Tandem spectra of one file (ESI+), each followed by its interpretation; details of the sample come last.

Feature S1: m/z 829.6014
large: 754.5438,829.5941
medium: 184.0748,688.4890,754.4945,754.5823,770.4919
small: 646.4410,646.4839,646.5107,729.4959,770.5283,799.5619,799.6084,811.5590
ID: Tentative composition C45H86N2O9P+. Retention time: 78 s.

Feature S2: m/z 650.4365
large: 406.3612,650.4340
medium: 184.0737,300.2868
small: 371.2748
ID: Likely the lipid PC 25:1;O (C33H64NO9P, [M+H]+). (p = 0.81). Retention time: 77 s.

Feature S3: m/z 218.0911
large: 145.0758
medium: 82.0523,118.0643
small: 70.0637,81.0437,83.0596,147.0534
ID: Tentative composition C11H12N3O2+. The call may need more than this one scan. (p = 0.59). Retention time: 74 s.

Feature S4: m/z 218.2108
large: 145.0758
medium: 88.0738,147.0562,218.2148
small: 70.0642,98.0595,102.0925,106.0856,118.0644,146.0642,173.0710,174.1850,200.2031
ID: Ion C12H28NO2+, likely [M+H]+ of C12H27NO2; structure open. Much of the strong signal is not assigned to this ion. Retention time: 79 s.

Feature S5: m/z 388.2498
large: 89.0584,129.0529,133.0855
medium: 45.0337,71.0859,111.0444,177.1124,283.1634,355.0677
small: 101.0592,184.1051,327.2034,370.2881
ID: Likely Octaethylene glycol, OCCOCCOCCOCCOCCOCCOCCOCCO (C16H34O9, [M+NH4]+). This scan alone may not settle the call. (p = 0.86). Retention time: 74 s.
Ranked candidates for C16H34O9 [M+NH4]+: Octaethylene glycol, OCCOCCOCCOCCOCCOCCOCCOCCO (0.86); something else (0.14)

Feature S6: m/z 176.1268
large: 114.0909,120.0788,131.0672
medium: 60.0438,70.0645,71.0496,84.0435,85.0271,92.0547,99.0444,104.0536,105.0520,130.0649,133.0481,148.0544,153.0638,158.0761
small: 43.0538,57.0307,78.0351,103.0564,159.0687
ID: Peaks explained: 114.0909 C6H12NO+, 85.0271 C4H5O2+, 70.0645 C4H8N+, 60.0438 C2H6NO+. Ion C8H18NO3+, likely [M+H]+ of C8H17NO3; structure open. Retention time: 79 s.

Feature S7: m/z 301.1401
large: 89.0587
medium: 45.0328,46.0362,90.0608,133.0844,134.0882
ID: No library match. Formula candidates: C18H21O4+ (score 0.54, explains 58%). Top candidate: [M+H]+ of C18H20O4. Small ions: 89.0587 C4H9O2+, 45.0328 C2H5O+. Often a marker: 89.0587 (polyethylene glycol unit); isomers are possible. Retention time: 76 s.

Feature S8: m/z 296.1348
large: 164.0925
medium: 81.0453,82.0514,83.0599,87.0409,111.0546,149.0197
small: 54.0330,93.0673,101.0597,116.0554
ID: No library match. Formula candidates: C12H18N5O4+ (score 0.20, explains 96%). Mass differences fit C5H8O4 to 164.0925. Small ions: 81.0453 C4H5N2+, 54.0330 C3H4N+. Retention time: 76 s.

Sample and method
Preparation in this study: UPLC-QTOF-MS of vinegar, positive mode.
Study design: Metabolites in vinegar were profiled by UPLC-QTOF-MS.
This injection: method: positive mode UPLC-QTOF; run type: pooled QC
Study: Analysis of metabolites in vinegar using UPLC-Qtof-MS
Accession: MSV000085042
